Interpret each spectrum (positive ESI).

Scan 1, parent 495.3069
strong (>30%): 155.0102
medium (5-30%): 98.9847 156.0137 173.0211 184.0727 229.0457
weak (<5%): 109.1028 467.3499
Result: Likely formula C24H47O8P ([M+H]+, ion C24H48O8P+). Retention 9.3 min.

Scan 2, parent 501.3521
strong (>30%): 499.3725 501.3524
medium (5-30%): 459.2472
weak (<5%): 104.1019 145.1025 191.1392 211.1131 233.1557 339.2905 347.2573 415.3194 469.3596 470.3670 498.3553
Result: No annotation. Retention 8.8 min.

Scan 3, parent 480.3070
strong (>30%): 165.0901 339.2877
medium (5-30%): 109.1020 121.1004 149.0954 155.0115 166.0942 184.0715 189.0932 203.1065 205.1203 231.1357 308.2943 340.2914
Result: Precursor loses C2H8NO4P to 339.2877. Composition C23H47NO7P+; not identified further. A better scan would help confirm this. Retention 8.8 min.

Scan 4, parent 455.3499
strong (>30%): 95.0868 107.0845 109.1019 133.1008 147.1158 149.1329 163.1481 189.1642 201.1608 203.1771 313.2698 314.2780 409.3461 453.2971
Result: Precursor loses CH2O2 to 409.3461. Composition C30H47O3+; not identified further. Much of the strong signal is not assigned to this ion. Retention 9.1 min.

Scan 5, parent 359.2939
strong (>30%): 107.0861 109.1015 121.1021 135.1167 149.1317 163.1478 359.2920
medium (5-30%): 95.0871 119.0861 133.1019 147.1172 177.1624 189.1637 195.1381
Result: Fragments: 149.1317 C11H17+, 135.1167 C10H15+. [M+H-H2O]+ of C24H40O3; a weak lead is Lithocholic acid, CC(CCC(=O)O)C1CCC2C3CCC4CC(O)CCC4(C)C3CCC12C or something close to it. Retention 8.9 min.
Candidates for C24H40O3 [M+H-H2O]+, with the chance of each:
- Lithocholic acid, CC(CCC(=O)O)C1CCC2C3CCC4CC(O)CCC4(C)C3CCC12C 48%
- CC(CCC(=O)O)C1CCC2C3CCC4CCCC(O)C4(C)C3CCC12C 4%
- CC(CCC1CCC2C3CCC4CC(O)CCC4(C)C3CCC12C)C(=O)O 3%
- not listed 45%

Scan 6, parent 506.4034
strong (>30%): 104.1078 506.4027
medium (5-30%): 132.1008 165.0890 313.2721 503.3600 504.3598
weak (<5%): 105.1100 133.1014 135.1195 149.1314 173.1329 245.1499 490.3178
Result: Low-mass fragments fit 173.1329 C13H17+, 104.1078 C5H14NO+. Possible markers: 104.1078 (choline). Retention 8.8 min.

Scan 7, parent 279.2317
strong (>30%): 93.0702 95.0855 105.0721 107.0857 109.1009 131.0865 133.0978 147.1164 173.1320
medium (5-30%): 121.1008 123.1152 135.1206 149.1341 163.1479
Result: Main product ions: 147.1164 C11H15+, 107.0857 C8H11+, 95.0855 C7H11+. Composition C18H31O2+; not identified further. Retention 9.4 min.

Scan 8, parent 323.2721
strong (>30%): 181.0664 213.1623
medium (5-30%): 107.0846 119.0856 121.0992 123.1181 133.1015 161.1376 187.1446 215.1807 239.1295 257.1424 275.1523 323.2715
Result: Ion formula probably C24H35+. A better scan would help confirm this. Much of the strong signal is not assigned to this ion. Retention 9.2 min.

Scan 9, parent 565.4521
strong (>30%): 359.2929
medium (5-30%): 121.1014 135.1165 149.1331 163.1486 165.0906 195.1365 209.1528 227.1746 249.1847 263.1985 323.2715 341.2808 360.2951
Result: Low-mass fragments fit 163.1486 C12H19+, 149.1331 C11H17+, 135.1165 C10H15+, 121.1014 C9H13+. Retention 9.2 min.

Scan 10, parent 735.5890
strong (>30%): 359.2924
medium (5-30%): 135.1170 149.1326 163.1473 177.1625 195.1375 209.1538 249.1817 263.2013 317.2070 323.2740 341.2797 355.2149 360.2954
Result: [M+H]+ of C48H78O5; a weak lead is CC(CCC(=O)OC1CCC2(C)C(CCC3C2CCC2(C)C(C(C)CCC(=O)O)CCC32)C1)C1CCC2C3CCC4CC(O)CCC4(C)C3CCC12C or something close to it. Retention 9.2 min.
Candidates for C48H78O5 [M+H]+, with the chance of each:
- CC(CCC(=O)OC1CCC2(C)C(CCC3C2CCC2(C)C(C(C)CCC(=O)O)CCC32)C1)C1CCC2C3CCC4CC(O)CCC4(C)C3CCC12C 25%
- CC(CCC(=O)OC(=O)CCC(C)C1CCC2C3CCC4CC(O)CCC4(C)C3CCC12C)C1CCC2C3CCC4CC(O)CCC4(C)C3CCC12C 4%
- not listed 71%

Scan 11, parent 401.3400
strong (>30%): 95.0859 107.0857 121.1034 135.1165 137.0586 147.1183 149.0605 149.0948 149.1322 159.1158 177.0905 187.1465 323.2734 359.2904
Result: Ion formula probably C27H45O2+. A better scan would help confirm this. Retention 9.0 min.

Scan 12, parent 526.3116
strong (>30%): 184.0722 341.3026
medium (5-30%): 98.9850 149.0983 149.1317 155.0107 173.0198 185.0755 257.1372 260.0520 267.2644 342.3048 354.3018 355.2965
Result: Fragment formulas: 184.0722 C5H15NO4P+, 155.0107 C3H8O5P+. Composition C24H49NO9P+; not identified further. Retention 9.2 min.

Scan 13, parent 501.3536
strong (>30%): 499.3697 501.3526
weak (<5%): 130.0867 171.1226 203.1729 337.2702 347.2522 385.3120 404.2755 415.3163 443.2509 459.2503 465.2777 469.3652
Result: Low-mass fragments fit 130.0867 C6H12NO2+. Retention 8.8 min.

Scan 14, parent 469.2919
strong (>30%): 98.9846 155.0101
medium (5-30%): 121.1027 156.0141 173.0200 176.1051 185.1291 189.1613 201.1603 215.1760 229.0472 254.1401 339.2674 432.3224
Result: A weak lead: LPG O-16:1, C22H45O8P, [M+H]+. A better scan would help confirm this. Retention 9.1 min.

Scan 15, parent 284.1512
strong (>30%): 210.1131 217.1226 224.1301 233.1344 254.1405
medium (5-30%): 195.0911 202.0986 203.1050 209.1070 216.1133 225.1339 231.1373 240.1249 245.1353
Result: Precursor loses CH2O to 254.1405, C2H4O2 to 224.1301. Retention 9.0 min.

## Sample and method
Species: Homo sapiens
Acquired on: maXis
Method: aqueous extract, maXis
Material: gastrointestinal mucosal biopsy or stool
Study: Human dataset
Tags: Human, Gastrointestinal tract
